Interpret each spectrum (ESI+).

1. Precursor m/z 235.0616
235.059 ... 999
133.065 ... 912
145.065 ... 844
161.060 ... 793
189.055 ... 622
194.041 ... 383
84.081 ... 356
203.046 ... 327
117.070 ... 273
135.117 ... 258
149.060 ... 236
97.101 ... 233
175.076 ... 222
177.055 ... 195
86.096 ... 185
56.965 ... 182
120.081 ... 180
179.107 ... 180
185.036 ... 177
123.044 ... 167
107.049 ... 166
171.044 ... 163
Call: Precursor loses CH2O2 to 189.055. Small ions: 123.044 C7H7O2+, 120.081 C8H10N+, 117.070 C9H9+, 107.049 C7H7O+, 97.101 C7H13+. Often a marker: 120.081 (phenylalanine immonium); isomers are possible. Eluted at 2.3 min.

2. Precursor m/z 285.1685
115.075 ... 999 (C6H11O2+)
203.143 ... 903 (C14H19O+)
159.117 ... 772 (C12H15+)
119.085 ... 455 (C9H11+)
221.154 ... 234 (C14H21O2+)
69.070 ... 201 (C5H9+)
73.065 ... 183 (C4H9O+)
231.138 ... 179 (C15H19O2+)
204.146 ... 174
140.143 ... 154
154.086 ... 153
161.132 ... 131 (C12H17+)
163.112 ... 123 (C11H15O+)
97.065 ... 110 (C6H9O+)
160.120 ... 103
175.148 ... 97 (C13H19+)
249.148 ... 92 (C15H21O3+)
95.086 ... 91 (C7H11+)
189.127 ... 77 (C13H17O+)
121.101 ... 75
81.070 ... 72 (C6H9+)
107.085 ... 71 (C8H11+)
Call: C15H25O5+; most likely C15H24O5 as [M+H]+. No structure assigned. (p = 0.77). Eluted at 2.5 min.

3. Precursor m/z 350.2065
86.096 ... 999 (C5H12N+)
157.134 ... 598 (C8H17N2O+)
120.081 ... 476 (C8H10N+)
84.081 ... 446 (C5H10N+)
350.205 ... 409 (C18H28N3O4+ precursor)
166.087 ... 363 (C9H12NO2+)
70.065 ... 325 (C4H8N+)
116.071 ... 310 (C5H10NO2+)
185.129 ... 261 (C9H17N2O2+)
238.069 ... 234
145.101 ... 228 (C11H13+)
107.086 ... 202 (C8H11+)
192.138 ... 195 (C12H18NO+)
105.070 ... 175 (C8H9+)
81.070 ... 174 (C6H9+)
72.081 ... 174 (C4H10N+)
147.117 ... 154 (C11H15+)
119.085 ... 99 (C9H11+)
133.065 ... 99 (C9H9O+)
95.086 ... 94 (C7H11+)
110.071 ... 93 (C5H8N3+)
123.080 ... 92 (C8H11O+)
Call: C18H28N3O4+; most likely C18H27N3O4 as [M+H]+. No structure assigned. This scan alone may not settle the call. (p = 0.79). Eluted at 2.5 min.
Candidates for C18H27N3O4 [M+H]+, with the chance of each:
Ala-Ile-Phe, CCC(C)C(NC(=O)C(C)N)C(=O)NC(Cc1ccccc1)C(=O)O (0.06)
Leu-Ala-Phe, CC(C)CC(N)C(=O)NC(C)C(=O)NC(Cc1ccccc1)C(=O)O (0.04)
other (0.90)

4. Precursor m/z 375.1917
86.097 ... 999 (C5H12N+)
116.071 ... 553 (C5H10NO2+)
84.081 ... 517 (C5H10N+)
120.081 ... 444 (C8H10N+)
315.170 ... 414 (C18H23N2O3+)
233.165 ... 243 (C14H21N2O+)
70.065 ... 239 (C4H8N+)
375.195 ... 212 (C20H27N2O5+ precursor)
72.081 ... 175 (C4H10N+)
265.088 ... 165
132.102 ... 139 (C6H14NO2+)
130.086 ... 131 (C6H12NO2+)
252.139 ... 130 (C17H18NO+)
312.160 ... 126 (C19H22NO3+)
339.170 ... 119 (C20H23N2O3+)
215.139 ... 116 (C10H19N2O3+)
297.159 ... 114 (C18H21N2O2+)
316.173 ... 112
188.071 ... 108 (C11H10NO2+)
197.129 ... 92 (C10H17N2O2+)
243.134 ... 86 (C11H19N2O4+)
107.049 ... 81 (C7H7O+)
Call: Tentative composition C20H27N2O5+. Another ion of the same compound would help confirm this. (p = 0.65). Eluted at 2.3 min.

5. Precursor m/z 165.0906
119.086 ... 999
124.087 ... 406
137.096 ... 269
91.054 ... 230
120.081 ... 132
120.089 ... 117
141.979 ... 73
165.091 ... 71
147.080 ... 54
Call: Precursor loses CO to 137.096, CH2O2 to 119.086. Small ions: 137.096 C9H13O+, 124.087 C6H10N3+, 120.081 C8H10N+, 119.086 C9H11+, 91.054 C7H7+. Often a marker: 91.054 (benzyl or tropylium); isomers are possible. Eluted at 2.4 min.

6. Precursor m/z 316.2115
130.086 ... 999 (C6H12NO2+)
316.212 ... 517 (C16H30NO5+ precursor)
84.081 ... 390 (C5H10N+)
112.076 ... 282 (C6H10NO+)
86.097 ... 239 (C5H12N+)
70.065 ... 114 (C4H8N+)
72.081 ... 81 (C4H10N+)
157.134 ... 75
120.081 ... 66 (C8H10N+)
107.049 ... 56 (C7H7O+)
101.059 ... 54 (C5H9O2+)
Call: Tentative composition C16H30NO5+. (p = 0.82). Eluted at 2.4 min.

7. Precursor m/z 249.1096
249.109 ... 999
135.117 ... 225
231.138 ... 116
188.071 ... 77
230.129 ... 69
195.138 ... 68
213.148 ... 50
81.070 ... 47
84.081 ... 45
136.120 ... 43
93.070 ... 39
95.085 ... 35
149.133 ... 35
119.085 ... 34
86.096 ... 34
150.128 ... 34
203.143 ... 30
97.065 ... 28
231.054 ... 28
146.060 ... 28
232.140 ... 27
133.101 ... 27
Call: Small ions: 149.133 C11H17+, 135.117 C10H15+, 133.101 C10H13+, 119.085 C9H11+, 95.085 C7H11+, 93.070 C7H9+, 86.096 C5H12N+, 84.081 C5H10N+, 81.070 C6H9+. Often a marker: 84.081 (lysine or pipecolate immonium); isomers are possible. Eluted at 2.3 min.

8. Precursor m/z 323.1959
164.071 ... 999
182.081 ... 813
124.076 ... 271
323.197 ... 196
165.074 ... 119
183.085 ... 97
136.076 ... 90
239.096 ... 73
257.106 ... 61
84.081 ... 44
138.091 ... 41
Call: Ranked ion formulas (unconfirmed): C17H27N2O4+ (75% of fragment height). Small ions: 124.076 C7H10NO+. Eluted at 2.4 min.

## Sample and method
Sample origin: Mus musculus
Acquired on: Q Exactive
Study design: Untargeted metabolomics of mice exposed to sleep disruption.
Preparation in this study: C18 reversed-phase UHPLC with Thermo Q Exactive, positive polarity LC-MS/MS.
Treatment: sleep disruption (group not specified)
Strain: C57BL/6N
Method: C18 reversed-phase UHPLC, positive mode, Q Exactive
Data set: ONR MouseStudy
